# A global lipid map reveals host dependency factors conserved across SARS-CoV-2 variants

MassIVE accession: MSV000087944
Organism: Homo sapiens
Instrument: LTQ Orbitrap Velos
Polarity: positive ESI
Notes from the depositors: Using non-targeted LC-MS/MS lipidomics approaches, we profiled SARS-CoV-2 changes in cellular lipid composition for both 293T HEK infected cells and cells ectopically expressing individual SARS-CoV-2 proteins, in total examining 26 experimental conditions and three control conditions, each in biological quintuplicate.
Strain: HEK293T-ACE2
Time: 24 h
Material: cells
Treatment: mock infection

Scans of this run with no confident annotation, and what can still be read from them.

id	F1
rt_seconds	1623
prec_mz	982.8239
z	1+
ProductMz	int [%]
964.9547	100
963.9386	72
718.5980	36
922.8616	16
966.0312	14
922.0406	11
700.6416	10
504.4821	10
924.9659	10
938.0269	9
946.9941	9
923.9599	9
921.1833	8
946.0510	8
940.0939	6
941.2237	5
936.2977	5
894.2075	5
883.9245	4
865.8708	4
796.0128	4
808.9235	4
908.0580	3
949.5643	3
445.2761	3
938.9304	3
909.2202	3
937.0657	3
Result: Best ion formula, uncertain: C58H113NO8P+. This ion alone may not settle the call.

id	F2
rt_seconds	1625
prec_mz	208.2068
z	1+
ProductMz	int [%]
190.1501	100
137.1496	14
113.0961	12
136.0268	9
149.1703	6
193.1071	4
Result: Best ion formula, uncertain: C14H26N+. Some main peaks are unassigned, so the spectrum may be mixed.

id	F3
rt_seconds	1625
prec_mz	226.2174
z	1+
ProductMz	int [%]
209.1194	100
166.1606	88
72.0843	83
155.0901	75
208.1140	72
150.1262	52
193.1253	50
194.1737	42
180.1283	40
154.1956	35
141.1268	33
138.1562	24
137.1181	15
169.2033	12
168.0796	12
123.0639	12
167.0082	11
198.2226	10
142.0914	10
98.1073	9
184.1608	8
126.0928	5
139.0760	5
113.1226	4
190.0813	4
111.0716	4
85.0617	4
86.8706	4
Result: Best ion formula, uncertain: C14H28NO+. Some main peaks are unassigned, so the spectrum may be mixed.

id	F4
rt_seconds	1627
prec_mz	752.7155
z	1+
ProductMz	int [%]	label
102.1282	100
95.0858	32	C7H11+
734.7291	31
123.0812	31	C8H11O+
137.1334	29	C10H17+
109.1017	27	C8H13+
97.0653	27	C6H9O+
123.1175	27	C9H15+
109.0654	16	C7H9O+
151.1487	16	C11H19+
121.1022	15	C9H13+
389.3070	14	C25H41O3+
662.4507	14
101.0603	13	C5H9O2+
137.0962	10	C9H13O+
113.0606	10	C6H9O2+
310.0080	10
122.0969	10
107.0863	10	C8H11+
236.2223	10
191.1804	9	C14H23+
292.1668	9
139.0764	9	C8H11O2+
340.9662	9
460.8415	9
573.2351	9
147.1173	9	C11H15+
415.2608	9
Result: Best ion formula, uncertain: C47H94NO5+. A better scan would help confirm this.

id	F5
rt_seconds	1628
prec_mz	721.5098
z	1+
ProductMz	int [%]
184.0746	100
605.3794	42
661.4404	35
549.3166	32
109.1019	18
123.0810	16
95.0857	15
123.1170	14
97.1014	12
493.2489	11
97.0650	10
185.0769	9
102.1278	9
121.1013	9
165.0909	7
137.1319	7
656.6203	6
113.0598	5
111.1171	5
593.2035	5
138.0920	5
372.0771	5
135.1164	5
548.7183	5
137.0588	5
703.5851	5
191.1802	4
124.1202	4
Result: Low-mass fragments fit 123.1170 C9H15+, 123.0810 C8H11O+, 121.1013 C9H13+, 111.1171 C8H15+, 109.1019 C8H13+, 102.1278 C6H16N+, 97.1014 C7H13+, 95.0857 C7H11+. No formula scored well. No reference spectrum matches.

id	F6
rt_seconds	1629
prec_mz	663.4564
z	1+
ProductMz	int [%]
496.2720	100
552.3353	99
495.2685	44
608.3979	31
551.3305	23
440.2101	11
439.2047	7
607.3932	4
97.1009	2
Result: [M+H]+ of C42H63O4P, probably Tris(2,4-di-tert-butylphenyl)phosphate, CC(C)(C)c1ccc(OP(=O)(Oc2ccc(C(C)(C)C)cc2C(C)(C)C)Oc2ccc(C(C)(C)C)cc2C(C)(C)C)c(C(C)(C)C)c1.

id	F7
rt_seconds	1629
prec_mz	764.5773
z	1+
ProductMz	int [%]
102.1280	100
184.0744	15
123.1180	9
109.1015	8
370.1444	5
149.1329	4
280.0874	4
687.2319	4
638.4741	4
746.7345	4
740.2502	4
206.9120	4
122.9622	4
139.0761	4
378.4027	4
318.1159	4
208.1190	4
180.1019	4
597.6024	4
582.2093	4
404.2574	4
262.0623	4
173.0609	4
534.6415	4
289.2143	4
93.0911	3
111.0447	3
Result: Low-mass fragments fit 123.1180 C9H15+, 109.1015 C8H13+, 102.1280 C6H16N+. No formula scored well. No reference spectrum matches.

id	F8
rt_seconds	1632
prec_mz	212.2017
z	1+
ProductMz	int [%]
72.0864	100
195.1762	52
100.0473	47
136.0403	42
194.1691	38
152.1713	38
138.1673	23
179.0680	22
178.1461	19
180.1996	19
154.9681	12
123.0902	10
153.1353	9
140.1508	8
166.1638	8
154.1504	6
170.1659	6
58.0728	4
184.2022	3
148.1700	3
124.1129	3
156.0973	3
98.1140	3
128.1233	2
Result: Best ion formula, uncertain: C13H26NO+. Some main peaks are unassigned, so the spectrum may be mixed.

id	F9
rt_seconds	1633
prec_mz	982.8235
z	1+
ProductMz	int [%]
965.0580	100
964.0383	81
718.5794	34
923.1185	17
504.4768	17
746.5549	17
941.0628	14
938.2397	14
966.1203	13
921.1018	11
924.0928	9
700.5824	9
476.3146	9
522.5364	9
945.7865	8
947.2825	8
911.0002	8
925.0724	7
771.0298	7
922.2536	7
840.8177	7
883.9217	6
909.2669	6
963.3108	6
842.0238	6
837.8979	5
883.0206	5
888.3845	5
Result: The ion is C58H113NO8P+. This ion alone may not settle the call.

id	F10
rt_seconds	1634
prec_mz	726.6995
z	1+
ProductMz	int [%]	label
708.7468	100
102.1282	39	C6H16N+
109.1013	38	C8H13+
123.1174	37	C9H15+
95.0859	33	C7H11+
123.0808	31	C8H11O+
111.1167	19	C8H15+
707.7038	17
137.1326	16	C10H17+
97.1013	16	C7H13+
107.0856	16	C8H11+
151.1486	15	C11H19+
121.1013	15	C9H13+
137.0961	14	C9H13O+
709.7277	13
122.0966	13	C8H12N+
119.0855	12	C9H11+
163.1493	11	C12H19+
264.9653	8
399.0563	8
286.9203	8
517.7773	8
97.0642	8	C6H9O+
210.0827	8
300.3758	8
179.1065	8	C11H15O2+
165.1277	8	C11H17O+
613.7664	7
Result: Best ion formula, uncertain: C45H92NO5+. A better scan would help confirm this.

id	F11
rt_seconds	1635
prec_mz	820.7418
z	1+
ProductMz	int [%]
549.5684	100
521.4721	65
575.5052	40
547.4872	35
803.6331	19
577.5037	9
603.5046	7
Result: Best ion formula, uncertain: C51H98NO6+.

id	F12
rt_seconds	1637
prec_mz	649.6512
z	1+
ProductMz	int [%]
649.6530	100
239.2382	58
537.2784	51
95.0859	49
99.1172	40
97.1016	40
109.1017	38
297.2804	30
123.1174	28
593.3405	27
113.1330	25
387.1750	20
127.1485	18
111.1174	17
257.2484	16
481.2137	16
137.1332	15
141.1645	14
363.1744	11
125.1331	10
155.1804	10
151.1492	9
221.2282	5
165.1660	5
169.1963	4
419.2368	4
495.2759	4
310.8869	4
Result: Low-mass fragments fit 169.1963 C12H25+, 155.1804 C11H23+, 151.1492 C11H19+, 141.1645 C10H21+, 137.1332 C10H17+, 127.1485 C9H19+, 125.1331 C9H17+, 123.1174 C9H15+, 113.1330 C8H17+, 111.1174 C8H15+, 109.1017 C8H13+, 99.1172 C7H15+, 97.1016 C7H13+, 95.0859 C7H11+. No formula scored well. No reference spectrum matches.

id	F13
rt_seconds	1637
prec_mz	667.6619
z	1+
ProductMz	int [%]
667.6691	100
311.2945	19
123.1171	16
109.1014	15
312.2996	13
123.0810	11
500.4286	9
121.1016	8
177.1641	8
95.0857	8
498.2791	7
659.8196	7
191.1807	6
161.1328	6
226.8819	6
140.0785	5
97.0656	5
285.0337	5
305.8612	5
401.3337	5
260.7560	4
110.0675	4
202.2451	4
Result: Tentative formulas, best first: C43H87O4+ 0.59. The first would be C43H86O4 as [M+H]+. If C43H87O4+: peaks explained: 311.2945 C20H39O2+, 191.1807 C14H23+, 177.1641 C13H21+, 161.1328 C12H17+, 123.1171 C9H15+, 123.0810 C8H11O+, 121.1016 C9H13+, 109.1014 C8H13+, 97.0656 C6H9O+, 95.0857 C7H11+. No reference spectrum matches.

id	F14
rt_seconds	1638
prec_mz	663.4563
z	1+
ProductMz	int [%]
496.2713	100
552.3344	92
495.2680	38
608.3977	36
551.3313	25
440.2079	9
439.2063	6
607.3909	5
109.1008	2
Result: [M+H]+ of C42H63O4P, probably Tris(2,4-di-tert-butylphenyl)phosphate, CC(C)(C)c1ccc(OP(=O)(Oc2ccc(C(C)(C)C)cc2C(C)(C)C)Oc2ccc(C(C)(C)C)cc2C(C)(C)C)c(C(C)(C)C)c1.

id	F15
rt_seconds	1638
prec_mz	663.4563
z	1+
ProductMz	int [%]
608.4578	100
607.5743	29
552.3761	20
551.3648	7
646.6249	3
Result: The ion is C42H64O4P+. A better scan would help confirm this. Some main peaks are unassigned, so the spectrum may be mixed.

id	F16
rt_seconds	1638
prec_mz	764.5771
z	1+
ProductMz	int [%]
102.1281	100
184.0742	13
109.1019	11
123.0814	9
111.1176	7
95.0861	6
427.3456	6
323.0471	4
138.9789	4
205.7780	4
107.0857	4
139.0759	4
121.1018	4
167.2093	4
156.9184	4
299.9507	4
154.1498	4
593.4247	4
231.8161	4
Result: Low-mass fragments fit 123.0814 C8H11O+, 111.1176 C8H15+, 109.1019 C8H13+, 102.1281 C6H16N+, 95.0861 C7H11+. No formula scored well. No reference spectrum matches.

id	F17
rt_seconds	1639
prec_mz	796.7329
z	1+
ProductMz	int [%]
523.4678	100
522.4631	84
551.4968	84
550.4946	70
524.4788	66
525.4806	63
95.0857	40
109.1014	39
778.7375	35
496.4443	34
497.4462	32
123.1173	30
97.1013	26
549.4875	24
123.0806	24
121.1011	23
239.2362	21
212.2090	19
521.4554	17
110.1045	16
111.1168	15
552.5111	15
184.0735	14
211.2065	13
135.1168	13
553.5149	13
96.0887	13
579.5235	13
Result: Best ion formula, uncertain: C49H96NO6+. What was isolated is the M+2 isotope of that ion.

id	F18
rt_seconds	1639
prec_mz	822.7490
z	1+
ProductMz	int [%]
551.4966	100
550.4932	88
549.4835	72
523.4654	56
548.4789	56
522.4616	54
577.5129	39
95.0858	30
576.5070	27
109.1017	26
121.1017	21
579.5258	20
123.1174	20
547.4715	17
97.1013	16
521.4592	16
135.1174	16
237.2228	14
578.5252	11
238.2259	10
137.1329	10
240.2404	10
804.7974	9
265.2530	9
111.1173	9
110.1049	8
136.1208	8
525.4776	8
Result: Best ion formula, uncertain: C51H98NO6+. What was isolated is the M+2 isotope of that ion.

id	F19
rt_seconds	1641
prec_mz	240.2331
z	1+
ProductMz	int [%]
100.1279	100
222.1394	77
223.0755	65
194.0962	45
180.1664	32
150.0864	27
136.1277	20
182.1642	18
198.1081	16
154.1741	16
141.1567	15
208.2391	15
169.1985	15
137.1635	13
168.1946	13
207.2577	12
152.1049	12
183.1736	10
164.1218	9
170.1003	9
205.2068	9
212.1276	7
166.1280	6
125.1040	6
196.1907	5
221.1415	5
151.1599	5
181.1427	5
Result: Best ion formula, uncertain: C15H30NO+. Some main peaks are unassigned, so the spectrum may be mixed.
